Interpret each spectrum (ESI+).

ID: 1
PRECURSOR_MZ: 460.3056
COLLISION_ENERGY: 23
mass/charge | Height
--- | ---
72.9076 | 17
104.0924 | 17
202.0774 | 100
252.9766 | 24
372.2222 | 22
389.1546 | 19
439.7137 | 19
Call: Formula candidates: C27H42NO5+ 0.12. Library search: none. RT = 815 s

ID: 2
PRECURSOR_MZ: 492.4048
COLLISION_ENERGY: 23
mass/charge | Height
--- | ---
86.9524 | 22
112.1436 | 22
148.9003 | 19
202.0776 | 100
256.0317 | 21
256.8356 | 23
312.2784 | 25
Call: Ion formula probably C30H54NO4+. A better scan would help confirm this. RT = 815 s

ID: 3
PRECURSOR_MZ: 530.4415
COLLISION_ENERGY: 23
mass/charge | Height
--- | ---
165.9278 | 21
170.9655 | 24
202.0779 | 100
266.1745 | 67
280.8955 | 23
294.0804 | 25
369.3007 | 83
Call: Ion formula probably C30H60NO6+. RT = 814 s

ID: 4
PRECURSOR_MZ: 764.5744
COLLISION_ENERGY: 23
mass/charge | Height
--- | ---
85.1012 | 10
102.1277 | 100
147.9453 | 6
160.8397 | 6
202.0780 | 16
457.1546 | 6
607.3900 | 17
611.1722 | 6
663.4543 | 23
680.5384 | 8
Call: No confident formula. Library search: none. RT = 814 s

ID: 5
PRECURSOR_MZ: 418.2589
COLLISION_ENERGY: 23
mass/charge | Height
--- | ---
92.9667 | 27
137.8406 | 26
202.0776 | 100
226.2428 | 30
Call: Ion formula probably C24H36NO5+. Confidence 0.60. RT = 815 s

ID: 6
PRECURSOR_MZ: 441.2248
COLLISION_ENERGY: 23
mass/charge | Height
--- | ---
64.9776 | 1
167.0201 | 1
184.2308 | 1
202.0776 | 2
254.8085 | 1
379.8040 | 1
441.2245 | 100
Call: Ion formula probably C24H34NaO6+. Another ion of the same compound would help confirm this. RT = 815 s

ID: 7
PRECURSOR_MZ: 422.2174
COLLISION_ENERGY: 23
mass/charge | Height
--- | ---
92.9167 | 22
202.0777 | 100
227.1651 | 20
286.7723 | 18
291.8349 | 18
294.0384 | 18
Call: Ion formula probably C22H32NO7+. Confidence 0.51. RT = 815 s.
Annotated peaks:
227.1651: C13H23O3+ (loss of C9H9NO4)

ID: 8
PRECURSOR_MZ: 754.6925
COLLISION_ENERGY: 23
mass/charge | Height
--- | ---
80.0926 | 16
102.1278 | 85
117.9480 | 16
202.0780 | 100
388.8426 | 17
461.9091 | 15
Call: Ion formula probably C46H92NO6+. A better scan would help confirm this. RT = 813 s

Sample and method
Source: Homo sapiens
Acquired on: Thermo Orbitrap Exploris 240
Study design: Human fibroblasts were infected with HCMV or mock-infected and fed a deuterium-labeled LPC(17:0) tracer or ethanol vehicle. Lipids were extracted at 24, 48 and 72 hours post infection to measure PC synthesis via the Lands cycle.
Strain: HFF-hTERT fibroblasts
Treatment: HCMV infection (TB40/E-GFP)
Material: cultured fibroblast cells
Time: 24 hours post infection
Dataset: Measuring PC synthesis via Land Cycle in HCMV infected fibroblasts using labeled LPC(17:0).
